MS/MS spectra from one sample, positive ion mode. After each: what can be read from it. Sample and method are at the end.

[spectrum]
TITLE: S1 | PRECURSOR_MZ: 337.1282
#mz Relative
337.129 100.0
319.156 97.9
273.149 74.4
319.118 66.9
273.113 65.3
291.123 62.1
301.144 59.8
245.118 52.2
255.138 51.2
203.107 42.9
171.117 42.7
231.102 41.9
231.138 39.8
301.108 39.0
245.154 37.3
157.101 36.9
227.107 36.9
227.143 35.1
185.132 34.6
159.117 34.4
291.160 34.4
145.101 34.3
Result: Composition C17H21O7+; not identified further. It comes off at 290 s.
Fragment ions: 337.129: precursor; 319.118: C17H19O6+; 301.108: C17H17O5+; 291.123: C16H19O5+; 273.113: C16H17O4+; 245.118: C15H17O3+; 231.138: C15H19O2+; 231.102: C14H15O3+; 227.107: C15H15O2+; 203.107: C13H15O2+; 185.132: C14H17+; 171.117: C13H15+; 159.117: C12H15+; 157.101: C12H13+; 145.101: C11H13+

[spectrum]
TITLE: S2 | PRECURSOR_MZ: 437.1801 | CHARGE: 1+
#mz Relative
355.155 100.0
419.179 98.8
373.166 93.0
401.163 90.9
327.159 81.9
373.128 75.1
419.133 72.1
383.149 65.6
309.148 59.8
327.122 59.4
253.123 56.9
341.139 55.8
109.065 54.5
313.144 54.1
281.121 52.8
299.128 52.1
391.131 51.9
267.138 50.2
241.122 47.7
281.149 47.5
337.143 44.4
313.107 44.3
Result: Likely formula C22H28O9 ([M+H]+, ion C22H29O9+). A better scan would help confirm this. It comes off at 292 s.
Fragment ions: 383.149: C22H23O6+; 373.128: C20H21O7+; 355.155: C21H23O5+; 341.139: C20H21O5+; 337.143: C21H21O4+; 327.159: C20H23O4+; 327.122: C19H19O5+; 313.144: C19H21O4+; 309.148: C20H21O3+; 299.128: C18H19O4+; 267.138: C18H19O2+; 253.123: C17H17O2+; 241.122: C16H17O2+; 109.065: C7H9O+

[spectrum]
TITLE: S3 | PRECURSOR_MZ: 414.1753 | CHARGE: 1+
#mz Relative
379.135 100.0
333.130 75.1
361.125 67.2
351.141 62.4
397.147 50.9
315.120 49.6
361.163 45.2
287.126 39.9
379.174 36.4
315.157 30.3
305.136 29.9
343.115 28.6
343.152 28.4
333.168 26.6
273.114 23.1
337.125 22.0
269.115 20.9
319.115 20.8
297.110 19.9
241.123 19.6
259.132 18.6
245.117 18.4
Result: Composition C19H28NO9+; not identified further. A better scan would help confirm this. It comes off at 295 s.

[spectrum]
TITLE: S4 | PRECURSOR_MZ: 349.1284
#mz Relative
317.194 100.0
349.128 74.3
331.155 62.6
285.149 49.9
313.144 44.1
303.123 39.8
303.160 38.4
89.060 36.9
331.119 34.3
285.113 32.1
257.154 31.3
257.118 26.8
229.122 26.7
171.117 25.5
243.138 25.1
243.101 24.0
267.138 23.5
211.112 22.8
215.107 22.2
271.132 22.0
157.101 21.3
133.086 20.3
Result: Likely formula C18H20O7 ([M+H]+, ion C18H21O7+). It comes off at 295 s.
Fragment ions: 349.128: precursor; 331.119: C18H19O6+; 303.123: C17H19O5+; 285.113: C17H17O4+; 271.132: C17H19O3+; 257.118: C16H17O3+; 243.138: C16H19O2+; 243.101: C15H15O3+; 229.122: C15H17O2+; 215.107: C14H15O2+; 211.112: C15H15O+; 171.117: C13H15+; 157.101: C12H13+; 133.086: C6H13O3+; 89.060: C4H9O2+

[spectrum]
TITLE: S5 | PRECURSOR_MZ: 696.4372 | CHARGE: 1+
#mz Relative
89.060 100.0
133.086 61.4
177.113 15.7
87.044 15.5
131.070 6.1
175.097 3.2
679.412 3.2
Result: [M+NH4]+ of C30H62O16, probably HO-PEG15-OH, OCCOCCOCCOCCOCCOCCOCCOCCOCCOCCOCCOCCOCCOCCOCCO. Class: Organooxygen compounds. It comes off at 296 s.
Ranked candidates for C30H62O16 [M+NH4]+: HO-PEG15-OH, OCCOCCOCCOCCOCCOCCOCCOCCOCCOCCOCCOCCOCCOCCOCCO, p=89%; none of these, p=11%
Fragment ions: 177.113: C8H17O4+ (*CCOCCOCCOCCO); 133.086: C6H13O3+ (*CCOCCOCCO); 131.070: C6H11O3+; 89.060: C4H9O2+ (*CCOCCO); 87.044: C4H7O2+

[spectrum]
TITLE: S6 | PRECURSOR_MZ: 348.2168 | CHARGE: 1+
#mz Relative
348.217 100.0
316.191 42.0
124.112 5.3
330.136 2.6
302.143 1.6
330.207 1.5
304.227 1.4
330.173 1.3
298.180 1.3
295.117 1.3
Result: Likely formula C20H29NO4 ([M+H]+, ion C20H30NO4+). It comes off at 296 s.
Fragment ions: 348.217: precursor; 316.191: C19H26NO3+; 124.112: C8H14N+

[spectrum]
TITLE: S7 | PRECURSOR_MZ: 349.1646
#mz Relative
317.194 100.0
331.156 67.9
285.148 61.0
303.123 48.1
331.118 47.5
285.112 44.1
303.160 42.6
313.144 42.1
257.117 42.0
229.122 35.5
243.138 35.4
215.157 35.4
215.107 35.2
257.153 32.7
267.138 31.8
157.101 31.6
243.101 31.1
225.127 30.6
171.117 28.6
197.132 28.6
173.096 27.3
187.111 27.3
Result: Likely formula C19H24O6 ([M+H]+, ion C19H25O6+). It comes off at 296 s.
Fragment ions: 313.144: C19H21O4+; 303.160: C18H23O4+; 303.123: C17H19O5+; 285.148: C18H21O3+; 285.112: C17H17O4+; 267.138: C18H19O2+; 257.153: C17H21O2+; 257.117: C16H17O3+; 243.138: C16H19O2+; 243.101: C15H15O3+; 229.122: C15H17O2+; 225.127: C16H17O+; 215.107: C14H15O2+; 197.132: C15H17+; 187.111: C13H15O+; 173.096: C12H13O+; 171.117: C13H15+; 157.101: C12H13+

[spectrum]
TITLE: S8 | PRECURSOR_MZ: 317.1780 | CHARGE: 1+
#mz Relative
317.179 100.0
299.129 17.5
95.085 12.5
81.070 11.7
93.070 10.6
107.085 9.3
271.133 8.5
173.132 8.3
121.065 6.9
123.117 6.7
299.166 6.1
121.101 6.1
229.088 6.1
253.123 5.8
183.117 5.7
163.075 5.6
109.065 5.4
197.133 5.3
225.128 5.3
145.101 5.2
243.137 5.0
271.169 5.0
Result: By mass alone: 173.132 C13H17+, 145.101 C11H13+, 123.117 C9H15+, 121.101 C9H13+, 109.065 C7H9O+, 107.085 C8H11+, 95.085 C7H11+, 93.070 C7H9+, 81.070 C6H9+. No confident formula. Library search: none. It comes off at 298 s.

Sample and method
Source given for the study: environmental samples
Mass spectrometer: Q Exactive
Sample: extract: solid phase extraction (PPL), methanol; material: dissolved organic matter from seawater (PPL extract); method: C18 reverse phase, Q Exactive, positive ESI; latitude and longitude as deposited: 18.50 N, 108.50 W
Study: Lab ETNP 2017 and 2018
MassIVE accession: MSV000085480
